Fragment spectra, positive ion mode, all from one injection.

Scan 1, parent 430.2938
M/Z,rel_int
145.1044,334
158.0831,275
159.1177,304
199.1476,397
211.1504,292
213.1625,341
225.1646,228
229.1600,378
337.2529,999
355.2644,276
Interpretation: Ion formula C26H40NO4+; adduct and structure open. Observed at 4.4 min.

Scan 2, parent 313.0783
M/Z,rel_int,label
275.0619,35,
280.0455,167,
295.0682,999,C14H10F3N2O2+
296.0712,162,
313.0772,262,C14H12F3N2O3+ (precursor)
Interpretation: [M+H]+ of C14H11F3N2O3, probably 5-Hydroxyflunixin, Cc1c(Nc2ncc(O)cc2C(=O)O)cccc1C(F)(F)F. Likely class: Benzene and substituted derivatives. (p = 0.90). Observed at 4.5 min.
Ranked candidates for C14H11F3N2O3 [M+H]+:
  5-Hydroxyflunixin, Cc1c(Nc2ncc(O)cc2C(=O)O)cccc1C(F)(F)F 90%
  not listed 10%

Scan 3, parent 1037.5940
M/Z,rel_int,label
385.3086,481,C26H41O2+
386.3092,166,
403.3190,999,C26H43O3+
404.3206,173,
462.2663,142,
464.2798,752,
465.2805,330,
482.2937,175,
483.2815,245,
522.2867,206,
Interpretation: [2M+H]+ of C26H46O8S; probably CC(CCC(CCO)OS(=O)(=O)O)C1CCC2C3C(O)CC4CC(O)CCC4(C)C3CC(O)C12C or a near isomer. Likely class: Steroids and steroid derivatives. This ion alone may not settle the call. (p = 0.77). Observed at 4.5 min.

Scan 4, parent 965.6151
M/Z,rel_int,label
337.2510,200,C24H33O+
412.2827,999,
413.2858,288,
430.2930,887,
431.2963,249,
448.3028,261,
449.3069,78,
464.2814,141,
466.3129,305,
467.3174,85,
Interpretation: C54H93O10S2+; most likely C27H46O5S as [2M+H]+. No structure assigned. This ion alone may not settle the call. (p = 0.72). Observed at 4.6 min.

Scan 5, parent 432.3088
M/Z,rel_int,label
147.1199,879,
158.0829,621,
159.1209,834,
161.1334,786,C12H17+
199.1487,667,C15H19+
201.1647,999,C15H21+
213.1636,926,C16H21+
215.1775,769,
321.2554,741,C24H33+
339.2657,806,C24H35O+
Interpretation: Ion formula C26H42NO4+; adduct and structure open. This scan alone may not settle the call. (p = 0.98). Observed at 4.7 min.

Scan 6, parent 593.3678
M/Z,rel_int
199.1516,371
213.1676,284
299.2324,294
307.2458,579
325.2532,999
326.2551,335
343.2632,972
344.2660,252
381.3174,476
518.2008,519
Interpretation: Ion formula C33H53O9+; adduct and structure open. Observed at 4.7 min.

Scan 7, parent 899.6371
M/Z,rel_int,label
339.2677,73,C24H35O+
414.2984,999,
415.3019,282,
416.3058,46,
432.3088,203,
433.3133,54,
450.3192,94,
Interpretation: Ion formula C52H87N2O10+; adduct and structure open. This scan alone may not settle the call. (p = 0.96). Observed at 4.8 min.
Ranked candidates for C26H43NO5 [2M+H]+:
  Glycoursodeoxycholic acid, CC(CCC(=O)NCC(=O)O)C1CCC2C3C(O)CC4CC(O)CCC4(C)C3CCC12C 30%
  glycodeoxycholic acid, CC(CCC(=O)NCC(=O)O)C1CCC2C3CCC4CC(O)CCC4(C)C3CC(O)C12C 5%
  Glycohyodeoxycholic acid, CC(CCC(=O)NCC(=O)O)C1CCC2C3CC(O)C4CC(O)CCC4(C)C3CCC12C 5%
  not listed 60%

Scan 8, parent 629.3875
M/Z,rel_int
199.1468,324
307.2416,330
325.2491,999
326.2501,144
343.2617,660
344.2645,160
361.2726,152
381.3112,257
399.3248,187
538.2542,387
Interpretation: Ion formula C33H57O11+; adduct and structure open. This scan alone may not settle the call. Some main peaks are unassigned, so the spectrum may be mixed. Observed at 4.8 min.

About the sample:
Source given for the study: animalia
Instrument: maXis
Preparation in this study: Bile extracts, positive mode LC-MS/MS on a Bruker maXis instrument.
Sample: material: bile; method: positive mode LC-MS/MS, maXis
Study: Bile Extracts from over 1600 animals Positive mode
